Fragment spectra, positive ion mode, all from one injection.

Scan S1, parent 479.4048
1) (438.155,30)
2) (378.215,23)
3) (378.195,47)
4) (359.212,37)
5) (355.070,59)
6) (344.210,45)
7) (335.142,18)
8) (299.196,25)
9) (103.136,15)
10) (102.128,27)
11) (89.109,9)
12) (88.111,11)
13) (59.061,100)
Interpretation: Best ion formula, uncertain: C25H55N2O6+. Another ion of the same compound would help confirm this. tR 2.2 min.

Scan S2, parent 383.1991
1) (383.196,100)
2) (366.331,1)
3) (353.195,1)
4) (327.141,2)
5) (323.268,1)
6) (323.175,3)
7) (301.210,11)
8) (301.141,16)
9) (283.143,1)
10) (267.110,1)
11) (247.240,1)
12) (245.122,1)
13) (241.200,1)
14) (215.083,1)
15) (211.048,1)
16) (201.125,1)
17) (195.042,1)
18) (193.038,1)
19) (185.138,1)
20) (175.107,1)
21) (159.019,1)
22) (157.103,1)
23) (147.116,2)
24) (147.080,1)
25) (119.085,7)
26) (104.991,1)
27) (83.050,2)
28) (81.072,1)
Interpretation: Fragments with one fitting formula: 119.085 C9H11+, 83.050 C5H7O+. tR 2.3 min.

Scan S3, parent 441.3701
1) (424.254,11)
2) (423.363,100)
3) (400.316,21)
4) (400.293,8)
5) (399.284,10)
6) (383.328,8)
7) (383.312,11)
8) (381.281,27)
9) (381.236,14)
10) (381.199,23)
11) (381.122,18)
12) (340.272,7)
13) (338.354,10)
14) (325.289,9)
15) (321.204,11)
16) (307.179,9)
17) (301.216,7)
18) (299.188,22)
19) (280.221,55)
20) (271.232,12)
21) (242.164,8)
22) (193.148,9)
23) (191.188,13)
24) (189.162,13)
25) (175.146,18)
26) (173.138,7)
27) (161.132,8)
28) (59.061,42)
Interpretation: Fragments with one fitting formula: 161.132 C12H17+, 59.061 C2H7N2+. tR 2.3 min.

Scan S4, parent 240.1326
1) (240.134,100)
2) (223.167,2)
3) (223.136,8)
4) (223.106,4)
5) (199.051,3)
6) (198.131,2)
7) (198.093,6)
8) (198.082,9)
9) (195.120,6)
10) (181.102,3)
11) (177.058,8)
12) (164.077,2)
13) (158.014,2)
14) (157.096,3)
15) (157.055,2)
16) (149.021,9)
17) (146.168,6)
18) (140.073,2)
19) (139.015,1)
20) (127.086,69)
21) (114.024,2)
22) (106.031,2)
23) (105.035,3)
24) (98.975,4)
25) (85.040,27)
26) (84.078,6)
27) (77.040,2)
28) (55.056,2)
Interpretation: Fragments with one fitting formula: 85.040 C3H5N2O+. Formula candidates: C11H18N3O3+ (score 0.22, explains 29%). tR 2.5 min.

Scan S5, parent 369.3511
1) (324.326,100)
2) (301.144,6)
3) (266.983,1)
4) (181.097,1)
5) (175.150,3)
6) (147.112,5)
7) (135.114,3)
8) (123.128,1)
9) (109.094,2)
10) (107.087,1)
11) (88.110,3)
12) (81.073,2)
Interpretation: Best ion formula, uncertain: C27H45+. This spectrum alone may not be enough to confirm it. tR 3.1 min.

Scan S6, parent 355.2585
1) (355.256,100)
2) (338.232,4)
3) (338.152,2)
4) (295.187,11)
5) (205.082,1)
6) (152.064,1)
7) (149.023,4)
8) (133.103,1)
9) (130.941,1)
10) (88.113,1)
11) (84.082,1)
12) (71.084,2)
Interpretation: Losses from the precursor: NH3 to 338.232. Fragments with one fitting formula: 88.113 C5H14N+, 84.082 C5H10N+, 71.084 C5H11+. Formula candidates: C17H36N2NaO4+ (score 0.09, explains 69%). tR 3.5 min.

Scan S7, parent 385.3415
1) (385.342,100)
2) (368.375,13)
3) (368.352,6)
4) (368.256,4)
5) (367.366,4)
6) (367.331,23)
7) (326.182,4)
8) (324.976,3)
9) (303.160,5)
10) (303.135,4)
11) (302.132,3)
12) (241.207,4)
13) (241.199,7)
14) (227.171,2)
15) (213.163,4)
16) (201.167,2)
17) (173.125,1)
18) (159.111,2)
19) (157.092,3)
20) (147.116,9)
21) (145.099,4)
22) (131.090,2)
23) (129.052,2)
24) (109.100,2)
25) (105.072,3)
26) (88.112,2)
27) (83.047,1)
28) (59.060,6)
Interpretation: Losses from the precursor: H2O to 367.331. Fragments with one fitting formula: 88.112 C5H14N+, 59.060 C2H7N2+. tR 3.5 min.

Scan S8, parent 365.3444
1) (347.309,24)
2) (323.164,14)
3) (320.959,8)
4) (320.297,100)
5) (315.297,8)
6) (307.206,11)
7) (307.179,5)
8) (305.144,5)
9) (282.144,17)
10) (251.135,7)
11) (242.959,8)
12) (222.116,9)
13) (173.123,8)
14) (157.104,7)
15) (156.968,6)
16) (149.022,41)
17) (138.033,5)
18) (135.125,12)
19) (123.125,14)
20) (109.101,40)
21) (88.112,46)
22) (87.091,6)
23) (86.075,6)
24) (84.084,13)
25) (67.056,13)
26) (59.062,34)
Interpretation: Best ion formula, uncertain: C24H45O2+. This scan alone may not settle the call. tR 3.7 min.

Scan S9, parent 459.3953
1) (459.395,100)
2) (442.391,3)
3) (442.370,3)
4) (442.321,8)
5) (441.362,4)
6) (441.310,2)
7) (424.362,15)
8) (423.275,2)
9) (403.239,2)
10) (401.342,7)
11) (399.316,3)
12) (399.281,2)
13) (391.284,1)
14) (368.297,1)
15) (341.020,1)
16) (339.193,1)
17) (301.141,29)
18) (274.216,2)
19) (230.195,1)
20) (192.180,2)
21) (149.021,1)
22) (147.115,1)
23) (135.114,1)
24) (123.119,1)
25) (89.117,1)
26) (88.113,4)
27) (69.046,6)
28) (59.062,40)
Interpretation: Fragments with one fitting formula: 88.113 C5H14N+, 69.046 C3H5N2+. tR 3.8 min.

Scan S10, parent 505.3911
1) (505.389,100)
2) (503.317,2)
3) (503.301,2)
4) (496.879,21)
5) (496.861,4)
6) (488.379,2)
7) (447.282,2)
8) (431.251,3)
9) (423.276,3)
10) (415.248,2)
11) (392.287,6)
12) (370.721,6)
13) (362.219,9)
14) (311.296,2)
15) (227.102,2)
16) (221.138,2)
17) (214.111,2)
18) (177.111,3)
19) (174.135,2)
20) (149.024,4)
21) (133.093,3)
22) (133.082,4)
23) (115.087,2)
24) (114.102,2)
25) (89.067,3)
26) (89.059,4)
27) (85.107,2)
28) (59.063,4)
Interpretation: Fragments with one fitting formula: 115.087 C5H11N2O+, 89.059 C4H9O2+. tR 3.8 min.

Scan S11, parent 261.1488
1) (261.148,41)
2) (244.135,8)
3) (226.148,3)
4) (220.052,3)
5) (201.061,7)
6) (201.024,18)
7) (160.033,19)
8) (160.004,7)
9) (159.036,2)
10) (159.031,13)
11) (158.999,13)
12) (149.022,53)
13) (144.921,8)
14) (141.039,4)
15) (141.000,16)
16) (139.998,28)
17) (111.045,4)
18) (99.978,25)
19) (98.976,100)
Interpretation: Best ion formula, uncertain: C16H21O3+. tR 4.1 min.

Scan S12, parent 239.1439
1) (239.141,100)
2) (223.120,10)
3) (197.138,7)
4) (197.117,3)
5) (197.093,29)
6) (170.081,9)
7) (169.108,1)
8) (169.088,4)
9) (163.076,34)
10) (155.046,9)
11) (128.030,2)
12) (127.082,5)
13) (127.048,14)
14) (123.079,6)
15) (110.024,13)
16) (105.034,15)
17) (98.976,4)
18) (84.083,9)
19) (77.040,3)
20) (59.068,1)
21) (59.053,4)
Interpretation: Fragments with one fitting formula: 77.040 C6H5+. tR 4.4 min.

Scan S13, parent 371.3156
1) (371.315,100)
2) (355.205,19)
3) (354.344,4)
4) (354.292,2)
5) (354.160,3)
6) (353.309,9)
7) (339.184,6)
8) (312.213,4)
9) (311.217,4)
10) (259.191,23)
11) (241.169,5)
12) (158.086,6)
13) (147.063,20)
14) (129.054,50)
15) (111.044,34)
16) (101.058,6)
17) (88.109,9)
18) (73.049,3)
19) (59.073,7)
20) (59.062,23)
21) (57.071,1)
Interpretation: C22H43O4+; most likely C22H42O4 as [M+H]+. No structure assigned. tR 4.5 min.

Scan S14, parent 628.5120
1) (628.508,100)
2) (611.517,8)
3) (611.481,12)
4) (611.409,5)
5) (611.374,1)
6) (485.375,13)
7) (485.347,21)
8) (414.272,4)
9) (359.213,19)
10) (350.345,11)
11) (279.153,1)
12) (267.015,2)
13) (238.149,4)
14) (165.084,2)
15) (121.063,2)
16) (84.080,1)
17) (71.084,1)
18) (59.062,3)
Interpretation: Fragments with one fitting formula: 84.080 C5H10N+, 71.084 C5H11+. tR 4.6 min.

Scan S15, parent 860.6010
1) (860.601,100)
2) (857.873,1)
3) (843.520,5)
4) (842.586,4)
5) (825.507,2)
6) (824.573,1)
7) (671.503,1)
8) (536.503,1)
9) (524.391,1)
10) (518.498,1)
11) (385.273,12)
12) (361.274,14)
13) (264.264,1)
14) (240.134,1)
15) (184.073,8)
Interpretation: Best ion formula, uncertain: C46H87NO11P+. (p = 0.80). tR 4.7 min.
Ranked candidates for C46H87NO11P [M+H]+: 0.09 CCCCCCCCCCCCCCCCCC(=O)OCC(COP(=O)(O)OCC[N+](C)(C)C)OC(=O)CCCCCCC1C(O)CC(=O)C1C=CC(O)CCCCC | 0.04 CCCCCCCCCCCCCCCCCC(=O)OC(COC(=O)CCCCCCC1C(O)CC(=O)C1C=CC(O)CCCCC)COP(=O)(O)OCC[N+](C)(C)C | 0.87 something else
Peaks: m/z 184.073 C5H15NO4P+ | m/z 240.134 C9H23NO4P+ | m/z 361.274 C23H37O3+ | m/z 536.503 C34H66NO3+ | m/z 842.586 C46H85NO10P+ loss of H2O | m/z 860.601 precursor

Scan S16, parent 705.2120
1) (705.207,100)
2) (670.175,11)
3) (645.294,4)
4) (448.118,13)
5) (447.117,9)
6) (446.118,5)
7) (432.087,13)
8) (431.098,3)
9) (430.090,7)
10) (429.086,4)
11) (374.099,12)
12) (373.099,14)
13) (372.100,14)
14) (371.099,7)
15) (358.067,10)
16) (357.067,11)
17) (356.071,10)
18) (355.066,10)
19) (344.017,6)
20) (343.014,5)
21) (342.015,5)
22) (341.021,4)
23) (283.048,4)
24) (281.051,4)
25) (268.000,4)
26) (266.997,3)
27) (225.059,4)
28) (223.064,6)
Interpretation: Losses from the precursor: H2O + NH3 to 670.175. tR 4.8 min.

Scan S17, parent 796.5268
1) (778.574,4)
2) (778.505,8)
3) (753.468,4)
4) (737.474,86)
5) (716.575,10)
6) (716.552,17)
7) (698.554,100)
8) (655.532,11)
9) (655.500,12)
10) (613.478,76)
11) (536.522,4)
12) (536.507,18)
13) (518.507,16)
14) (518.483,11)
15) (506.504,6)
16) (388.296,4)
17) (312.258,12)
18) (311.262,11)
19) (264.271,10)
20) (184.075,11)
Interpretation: Best ion formula, uncertain: C40H78NO12S+. (p = 0.71). tR 5.0 min.
Peaks: m/z 184.075 C12H10NO+ | m/z 536.507 C34H66NO3+ | m/z 613.478 C39H65O5+ | m/z 655.532 C39H75O5S+ | m/z 698.554 C40H76NO8+ loss of H2O4S

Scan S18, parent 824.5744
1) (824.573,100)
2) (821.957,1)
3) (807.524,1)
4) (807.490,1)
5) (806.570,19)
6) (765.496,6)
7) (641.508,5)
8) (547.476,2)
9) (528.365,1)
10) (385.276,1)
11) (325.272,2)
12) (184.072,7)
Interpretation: Tentatively the lipid PC 38:5;O (C46H82NO9P, [M+H]+). (p = 0.58). tR 5.0 min.
Peaks: m/z 325.272 C20H37O3+ | m/z 806.570 C46H81NO8P+ loss of H2O | m/z 824.573 precursor

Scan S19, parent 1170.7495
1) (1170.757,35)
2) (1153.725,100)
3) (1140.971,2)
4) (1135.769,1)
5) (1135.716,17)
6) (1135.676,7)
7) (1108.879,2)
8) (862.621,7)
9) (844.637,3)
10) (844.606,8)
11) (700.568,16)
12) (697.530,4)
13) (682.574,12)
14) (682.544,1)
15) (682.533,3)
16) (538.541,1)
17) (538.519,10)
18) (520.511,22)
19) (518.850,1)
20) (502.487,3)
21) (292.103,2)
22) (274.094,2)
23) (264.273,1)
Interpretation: C57H108N3O21+; most likely C57H104N2O21 as [M+NH4]+. No structure assigned. (p = 0.81). tR 5.0 min.
Ranked candidates for C57H104N2O21 [M+NH4]+: 0.30 GM3 d18:1/16:0, CCCCCCCCCCCCCC=CC(O)C(COC1OC(CO)C(OC2OC(CO)C(O)C(OC3(C(=O)O)CC(O)C(NC(C)=O)C(C(O)C(O)CO)O3)C2O)C(O)C1O)NC(=O)CCCCCCCCCCCCCCC | 0.70 something else
Peaks: m/z 682.574 C39H76N3O6+ | m/z 700.568 C40H78NO8+ | m/z 1135.716 C57H103N2O20+ loss of H2O + NH3 | m/z 1153.725 C57H105N2O21+ loss of NH3 | m/z 1170.757 precursor

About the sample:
Sample metadata: method: positive mode QTOF lipidomics; run type: pooled QC
Data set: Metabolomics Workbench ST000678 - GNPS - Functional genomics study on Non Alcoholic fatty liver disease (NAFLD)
Keywords: Metabolomics Workbench, ST000678, MS analysis
